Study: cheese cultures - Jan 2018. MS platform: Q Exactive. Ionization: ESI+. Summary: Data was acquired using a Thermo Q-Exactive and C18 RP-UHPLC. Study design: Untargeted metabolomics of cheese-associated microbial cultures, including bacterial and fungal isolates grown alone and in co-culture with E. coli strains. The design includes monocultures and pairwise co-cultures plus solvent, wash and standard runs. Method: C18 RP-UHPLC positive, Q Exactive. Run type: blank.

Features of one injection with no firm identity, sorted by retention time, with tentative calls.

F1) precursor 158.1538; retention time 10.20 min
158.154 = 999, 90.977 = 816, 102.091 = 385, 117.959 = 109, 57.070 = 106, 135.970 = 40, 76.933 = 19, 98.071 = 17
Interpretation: Ion C9H20NO+, likely [M+H]+ of C9H19NO; structure open.

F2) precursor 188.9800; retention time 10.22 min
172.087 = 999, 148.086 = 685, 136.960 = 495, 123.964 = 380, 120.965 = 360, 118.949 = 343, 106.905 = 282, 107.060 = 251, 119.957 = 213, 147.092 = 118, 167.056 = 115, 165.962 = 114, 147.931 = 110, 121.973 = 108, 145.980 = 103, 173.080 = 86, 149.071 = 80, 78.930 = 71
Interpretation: Reads as inorganic or metal-containing ion. This scan alone may not settle the call. (p = 0.74)

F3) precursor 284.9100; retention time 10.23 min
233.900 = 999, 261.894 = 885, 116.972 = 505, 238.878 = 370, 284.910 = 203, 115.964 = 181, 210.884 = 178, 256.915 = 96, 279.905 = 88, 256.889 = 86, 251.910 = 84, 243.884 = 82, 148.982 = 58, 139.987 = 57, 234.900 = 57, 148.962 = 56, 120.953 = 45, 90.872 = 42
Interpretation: Reads as inorganic or metal-containing ion. (p = 0.80)

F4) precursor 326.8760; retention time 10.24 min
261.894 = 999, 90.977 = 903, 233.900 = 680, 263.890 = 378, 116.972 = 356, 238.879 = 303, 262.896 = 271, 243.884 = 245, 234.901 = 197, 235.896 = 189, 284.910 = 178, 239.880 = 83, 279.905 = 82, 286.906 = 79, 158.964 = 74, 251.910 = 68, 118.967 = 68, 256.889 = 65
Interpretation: Reads as inorganic or metal-containing ion. (p = 0.80)

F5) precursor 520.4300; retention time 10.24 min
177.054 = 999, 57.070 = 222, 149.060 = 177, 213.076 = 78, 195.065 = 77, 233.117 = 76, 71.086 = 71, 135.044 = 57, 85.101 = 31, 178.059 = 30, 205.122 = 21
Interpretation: Not annotated.

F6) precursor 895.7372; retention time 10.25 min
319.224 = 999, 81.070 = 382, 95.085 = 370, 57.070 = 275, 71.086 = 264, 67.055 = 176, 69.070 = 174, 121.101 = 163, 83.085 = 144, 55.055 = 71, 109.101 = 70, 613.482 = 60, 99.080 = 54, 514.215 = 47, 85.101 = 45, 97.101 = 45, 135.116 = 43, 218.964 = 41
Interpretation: Tentative composition C55H100NaO7+.
Annotated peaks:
- 55.055 C4H7+
- 57.070 C4H9+
- 67.055 C5H7+
- 69.070 C5H9+
- 71.086 C5H11+
- 81.070 C6H9+
- 83.085 C6H11+
- 85.101 C6H13+
- 95.085 C7H11+
- 97.101 C7H13+
- 99.080 C6H11O+
- 109.101 C8H13+
- 121.101 C9H13+
- 135.116 C10H15+
- 319.224 C18H32NaO3+

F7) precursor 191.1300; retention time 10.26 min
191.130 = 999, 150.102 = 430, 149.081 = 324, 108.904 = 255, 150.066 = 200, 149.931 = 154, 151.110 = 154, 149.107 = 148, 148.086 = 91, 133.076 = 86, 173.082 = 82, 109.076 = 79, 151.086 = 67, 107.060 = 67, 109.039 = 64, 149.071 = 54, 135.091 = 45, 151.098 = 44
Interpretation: Composition C10H15N4+; not identified further. This scan alone may not settle the call. (p = 0.97).
Annotated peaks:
- 107.060 C6H7N2+ (C4H8N2 lost)
- 109.076 C6H9N2+ (C4H6N2 lost)
- 133.076 C8H9N2+ (C2H6N2 lost)
- 135.091 C8H11N2+ (C2H4N2 lost)
- 148.086 C8H10N3+ (C2H5N lost)
- 149.081 C7H9N4+ (C3H6 lost)
- 149.107 C9H13N2+ (CH2N2 lost)
- 150.102 C8H12N3+ (C2H3N lost)
- 151.098 C7H11N4+ (C3H4 lost)
- 191.130 C10H15N4+ (precursor)

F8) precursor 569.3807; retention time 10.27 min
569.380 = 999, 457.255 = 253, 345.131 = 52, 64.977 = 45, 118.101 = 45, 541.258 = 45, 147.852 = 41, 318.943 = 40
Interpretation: Likely Tris(2-ethylhexyl)trimellitate, CCCCC(CC)COC(=O)c1ccc(C(=O)OCC(CC)CCCC)c(C(=O)OCC(CC)CCCC)c1 or a close isomer (C33H54O6, [M+Na]+). Likely class: Benzene and substituted derivatives. (p = 0.83).
Possible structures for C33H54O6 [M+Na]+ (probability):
- Tris(2-ethylhexyl)trimellitate, CCCCC(CC)COC(=O)c1ccc(C(=O)OCC(CC)CCCC)c(C(=O)OCC(CC)CCCC)c1, p=0.13
- trioctyl benzene-1,2,4-tricarboxylate, CCCCCCCCOC(=O)c1ccc(C(=O)OCCCCCCCC)c(C(=O)OCCCCCCCC)c1, p=0.13
- tris(6-methylheptyl) benzene-1,2,4-tricarboxylate, CC(C)CCCCCOC(=O)c1ccc(C(=O)OCCCCCC(C)C)c(C(=O)OCCCCCC(C)C)c1, p=0.05
- trioctan-2-yl benzene-1,2,4-tricarboxylate, CCCCCCC(C)OC(=O)c1ccc(C(=O)OC(C)CCCCCC)c(C(=O)OC(C)CCCCCC)c1, p=0.04
- tris(2-ethylhexyl) benzene-1,2,3-tricarboxylate, CCCCC(CC)COC(=O)c1cccc(C(=O)OCC(CC)CCCC)c1C(=O)OCC(CC)CCCC, p=0.04
- something else, p=0.61
Annotated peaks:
- 345.131 C17H22NaO6+
- 457.255 C25H38NaO6+ (C8H16 lost)
- 569.380 C33H54NaO6+ (precursor)
